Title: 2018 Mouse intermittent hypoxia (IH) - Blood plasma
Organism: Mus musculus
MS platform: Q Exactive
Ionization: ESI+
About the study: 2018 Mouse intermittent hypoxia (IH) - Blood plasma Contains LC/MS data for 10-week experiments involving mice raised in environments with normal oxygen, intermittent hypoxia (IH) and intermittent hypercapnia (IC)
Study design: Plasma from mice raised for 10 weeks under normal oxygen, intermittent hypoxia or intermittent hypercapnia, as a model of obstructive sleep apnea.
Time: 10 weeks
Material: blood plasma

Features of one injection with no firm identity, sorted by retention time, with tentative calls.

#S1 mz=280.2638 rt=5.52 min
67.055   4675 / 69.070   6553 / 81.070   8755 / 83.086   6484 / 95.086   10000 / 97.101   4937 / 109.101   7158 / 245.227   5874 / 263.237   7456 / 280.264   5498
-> Tentatively the lipid FA 18:2 amide (C18H33NO, [M+H]+). Estimated probability 0.66.
Fragment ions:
- 67.055: C5H7+
- 69.070: C5H9+
- 81.070: C6H9+ loss of C12H25NO
- 83.086: C6H11+ loss of C12H23NO
- 95.086: C7H11+ loss of C11H23NO
- 97.101: C7H13+ loss of C11H21NO
- 109.101: C8H13+ loss of C10H21NO
- 245.227: C18H29+ loss of H2O + NH3
- 263.237: C18H31O+ loss of NH3
- 280.264: precursor

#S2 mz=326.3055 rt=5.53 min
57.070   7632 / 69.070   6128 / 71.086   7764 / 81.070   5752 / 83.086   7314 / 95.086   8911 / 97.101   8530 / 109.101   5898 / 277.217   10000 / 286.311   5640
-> Ion formula C20H40NO2+; adduct and structure open. Estimated probability 0.97.
Fragment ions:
- 57.070: C4H9+
- 69.070: C5H9+
- 71.086: C5H11+
- 81.070: C6H9+
- 83.086: C6H11+
- 95.086: C7H11+
- 97.101: C7H13+
- 109.101: C8H13+

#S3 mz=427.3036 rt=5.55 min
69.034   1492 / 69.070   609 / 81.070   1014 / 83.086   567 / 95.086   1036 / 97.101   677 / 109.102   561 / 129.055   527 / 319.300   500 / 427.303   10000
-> Fragments with one fitting formula: 129.055 C6H9O3+, 109.102 C8H13+, 97.101 C7H13+, 95.086 C7H11+, 83.086 C6H11+, 81.070 C6H9+, 69.070 C5H9+, 69.034 C4H5O+. Ranked ion formulas (unconfirmed): C22H44NaO6+ 0.18.

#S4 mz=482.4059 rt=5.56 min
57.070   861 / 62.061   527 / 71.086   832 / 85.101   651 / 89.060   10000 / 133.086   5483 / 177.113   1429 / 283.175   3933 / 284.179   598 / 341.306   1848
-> Likely formula C25H52O7 ([M+NH4]+, ion C25H56NO7+). Estimated probability 0.83.
Fragment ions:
- 57.070: C4H9+
- 71.086: C5H11+
- 85.101: C6H13+
- 283.175: C12H27O7+ loss of C13H29N
Chance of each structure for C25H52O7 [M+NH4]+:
- CCCCCCCCCCCCCOCCOCCOCCOCCOCCOCCO 13%
- CCCCCCCCCCCC(C)OCCOCCOCCOCCOCCOCCO (in silico) 7%
- something else 80%

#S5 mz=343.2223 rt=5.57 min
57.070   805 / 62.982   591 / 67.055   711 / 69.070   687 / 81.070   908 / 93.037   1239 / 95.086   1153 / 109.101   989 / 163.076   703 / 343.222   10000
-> Fragments with one fitting formula: 109.101 C8H13+, 95.086 C7H11+, 81.070 C6H9+, 69.070 C5H9+, 67.055 C5H7+, 57.070 C4H9+.

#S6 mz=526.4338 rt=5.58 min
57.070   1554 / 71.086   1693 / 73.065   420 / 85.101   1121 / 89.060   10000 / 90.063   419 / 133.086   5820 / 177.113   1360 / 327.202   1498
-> Tentatively CCCCCCCCCCCCCOCCOCCOCCOCCOCCOCCOCCO or a related isomer (C27H56O8, [M+NH4]+). Class: Organooxygen compounds. Estimated probability 0.69.
Fragment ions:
- 57.070: C4H9+
- 71.086: C5H11+
- 73.065: C4H9O+
- 85.101: C6H13+
- 327.202: C14H31O8+ loss of C13H29N
Chance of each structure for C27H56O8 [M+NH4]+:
- CCCCCCCCCCCCCOCCOCCOCCOCCOCCOCCOCCO 69%
- CC(C)CCCCCCCCCCOCCOCCOCCOCCOCCOCCOCCO 4%
- something else 27%

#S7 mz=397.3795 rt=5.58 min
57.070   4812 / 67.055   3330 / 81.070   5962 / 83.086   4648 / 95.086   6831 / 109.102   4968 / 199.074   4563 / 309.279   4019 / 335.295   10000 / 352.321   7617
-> Ion formula C24H49N2O2+; adduct and structure open. This ion alone may not settle the call. Estimated probability 0.96.
Fragment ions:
- 57.070: C4H9+
- 67.055: C5H7+
- 81.070: C6H9+
- 83.086: C6H11+
- 95.086: C7H11+
- 109.102: C8H13+
- 309.279: C20H37O2+ loss of C4H12N2
- 352.321: C22H42NO2+ loss of C2H7N

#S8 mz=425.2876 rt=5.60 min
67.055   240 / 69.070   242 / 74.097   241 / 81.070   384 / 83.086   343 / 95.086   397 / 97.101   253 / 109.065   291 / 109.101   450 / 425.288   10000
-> Likely formula C22H42O6 ([M+Na]+, ion C22H42NaO6+). Estimated probability 0.81.
Fragment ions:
- 67.055: C5H7+
- 69.070: C5H9+
- 81.070: C6H9+
- 83.086: C6H11+
- 95.086: C7H11+
- 97.101: C7H13+
- 109.065: C7H9O+
- 109.101: C8H13+
- 425.288: precursor
